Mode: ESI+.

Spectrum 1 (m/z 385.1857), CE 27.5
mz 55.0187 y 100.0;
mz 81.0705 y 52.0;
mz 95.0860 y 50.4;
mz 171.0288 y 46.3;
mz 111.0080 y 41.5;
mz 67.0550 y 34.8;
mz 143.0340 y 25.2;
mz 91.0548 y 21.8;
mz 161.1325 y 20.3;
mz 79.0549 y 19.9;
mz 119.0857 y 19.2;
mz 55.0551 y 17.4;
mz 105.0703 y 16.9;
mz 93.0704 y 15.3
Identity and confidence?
Likely formula C19H28O8 ([M+H]+, ion C19H29O8+).
Peaks:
171.0288: C7H7O5+
161.1325: C12H17+
143.0340: C6H7O4+
119.0857: C9H11+
111.0080: C5H3O3+
105.0703: C8H9+
95.0860: C7H11+
93.0704: C7H9+
91.0548: C7H7+
81.0705: C6H9+
79.0549: C6H7+
67.0550: C5H7+
55.0551: C4H7+
55.0187: C3H3O+

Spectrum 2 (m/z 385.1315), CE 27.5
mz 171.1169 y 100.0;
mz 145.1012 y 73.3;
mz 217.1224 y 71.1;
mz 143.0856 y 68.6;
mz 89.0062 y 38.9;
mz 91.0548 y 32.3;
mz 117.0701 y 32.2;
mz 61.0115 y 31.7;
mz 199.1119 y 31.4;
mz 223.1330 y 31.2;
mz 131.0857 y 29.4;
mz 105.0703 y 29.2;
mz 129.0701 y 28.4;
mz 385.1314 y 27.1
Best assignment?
Fragments with one fitting formula: 171.1169 C13H15+, 145.1012 C11H13+, 143.0856 C11H11+, 131.0857 C10H11+, 129.0701 C10H9+, 117.0701 C9H9+, 105.0703 C8H9+, 91.0548 C7H7+. Ranked ion formulas (unconfirmed): C20H22N2O4P+ 0.29; C21H22ClN2O3+ 0.25. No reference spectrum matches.

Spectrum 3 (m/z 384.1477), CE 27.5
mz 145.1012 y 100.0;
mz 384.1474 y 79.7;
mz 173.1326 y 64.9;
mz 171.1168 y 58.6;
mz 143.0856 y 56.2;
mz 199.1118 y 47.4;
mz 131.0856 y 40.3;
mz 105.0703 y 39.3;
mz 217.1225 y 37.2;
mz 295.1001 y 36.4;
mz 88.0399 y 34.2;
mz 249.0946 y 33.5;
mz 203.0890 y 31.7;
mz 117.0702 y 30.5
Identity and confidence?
Likely formula C18H25NO6S ([M+H]+, ion C18H26NO6S+).
Peaks:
384.1474: C18H26NO6S+ precursor
295.1001: C15H19O4S+ (C3H7NO2 lost)
249.0946: C14H17O2S+
217.1225: C14H17O2+
203.0890: C13H15S+
199.1118: C14H15O+
173.1326: C13H17+
171.1168: C13H15+
145.1012: C11H13+
143.0856: C11H11+
131.0856: C10H11+
117.0702: C9H9+
105.0703: C8H9+
88.0399: C3H6NO2+

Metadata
Species named by the depositors: Taraxacum mongolicum
Instrument: Q Exactive
Data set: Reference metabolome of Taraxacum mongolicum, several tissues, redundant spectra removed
